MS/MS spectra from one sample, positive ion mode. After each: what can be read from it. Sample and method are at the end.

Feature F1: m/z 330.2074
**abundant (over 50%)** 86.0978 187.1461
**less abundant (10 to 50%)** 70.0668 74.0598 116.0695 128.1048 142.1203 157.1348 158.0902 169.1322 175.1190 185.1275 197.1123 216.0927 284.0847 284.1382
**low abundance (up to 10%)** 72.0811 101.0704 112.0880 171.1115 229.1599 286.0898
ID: Small ions: 157.1348 C8H17N2O+, 101.0704 C4H9N2O+, 86.0978 C5H12N+, 74.0598 C3H8NO+, 72.0811 C4H10N+. Commonly read as 86.0978 (leucine or isoleucine immonium), though other structures fit. No formula scored well. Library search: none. RT 193 s.

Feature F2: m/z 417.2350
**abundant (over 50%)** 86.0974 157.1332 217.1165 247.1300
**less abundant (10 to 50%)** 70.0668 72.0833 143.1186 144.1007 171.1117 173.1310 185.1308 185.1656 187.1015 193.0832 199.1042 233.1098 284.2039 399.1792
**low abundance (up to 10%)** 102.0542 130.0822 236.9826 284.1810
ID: Small ions: 102.0542 C4H8NO2+, 86.0974 C5H12N+. Commonly read as 86.0974 (leucine or isoleucine immonium), though other structures fit. No formula scored well. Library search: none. RT 193 s.

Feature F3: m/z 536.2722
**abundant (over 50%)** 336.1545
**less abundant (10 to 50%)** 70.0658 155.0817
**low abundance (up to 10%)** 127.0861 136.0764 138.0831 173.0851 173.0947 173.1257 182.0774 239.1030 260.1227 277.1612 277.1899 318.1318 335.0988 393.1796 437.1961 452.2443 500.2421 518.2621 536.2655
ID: Best ion formula, uncertain: C25H38N5O8+. RT 193 s.

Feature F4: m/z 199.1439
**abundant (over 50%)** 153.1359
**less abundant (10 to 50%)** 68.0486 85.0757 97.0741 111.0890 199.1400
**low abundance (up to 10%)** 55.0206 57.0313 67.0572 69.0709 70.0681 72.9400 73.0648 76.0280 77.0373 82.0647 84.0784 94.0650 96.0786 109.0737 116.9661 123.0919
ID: Best ion formula, uncertain: C10H19N2O2+. The call may need more than this one scan. RT 194 s.

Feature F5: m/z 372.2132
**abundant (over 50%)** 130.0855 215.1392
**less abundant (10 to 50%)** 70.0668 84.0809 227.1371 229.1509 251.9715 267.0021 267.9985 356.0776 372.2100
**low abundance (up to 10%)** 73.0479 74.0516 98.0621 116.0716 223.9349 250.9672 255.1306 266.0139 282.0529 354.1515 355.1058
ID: Small ions: 116.0716 C5H10NO2+, 84.0809 C5H10N+. Commonly read as 84.0809 (lysine or pipecolate immonium), though other structures fit. No formula scored well. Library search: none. RT 194 s.

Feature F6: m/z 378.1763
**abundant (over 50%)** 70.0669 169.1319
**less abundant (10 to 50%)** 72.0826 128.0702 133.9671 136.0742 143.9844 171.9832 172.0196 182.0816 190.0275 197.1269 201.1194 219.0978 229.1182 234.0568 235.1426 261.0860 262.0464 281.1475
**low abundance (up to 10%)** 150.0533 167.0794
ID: No formula scored well. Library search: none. RT 194 s.

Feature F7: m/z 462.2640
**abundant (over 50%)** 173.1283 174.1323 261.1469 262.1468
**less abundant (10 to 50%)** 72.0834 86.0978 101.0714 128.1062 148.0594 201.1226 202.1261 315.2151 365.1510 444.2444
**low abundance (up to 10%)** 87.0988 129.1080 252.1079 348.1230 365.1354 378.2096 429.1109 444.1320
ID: Ion C20H37N4O8+, likely [M+H]+ of C20H36N4O8; structure open. What was isolated is the M+1 isotope of that ion. RT 194 s.

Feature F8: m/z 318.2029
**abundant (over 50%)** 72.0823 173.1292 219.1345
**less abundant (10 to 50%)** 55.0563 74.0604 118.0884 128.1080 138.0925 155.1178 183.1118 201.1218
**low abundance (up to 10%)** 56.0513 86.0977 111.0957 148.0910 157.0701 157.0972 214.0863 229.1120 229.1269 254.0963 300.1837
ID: Best ion formula, uncertain: C14H28N3O5+. This ion alone may not settle the call. RT 196 s.

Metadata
Source given for the study: vinegar
MS platform: Agilent 5977B,  TripleTOF5600
Material: commercial vinegar
Data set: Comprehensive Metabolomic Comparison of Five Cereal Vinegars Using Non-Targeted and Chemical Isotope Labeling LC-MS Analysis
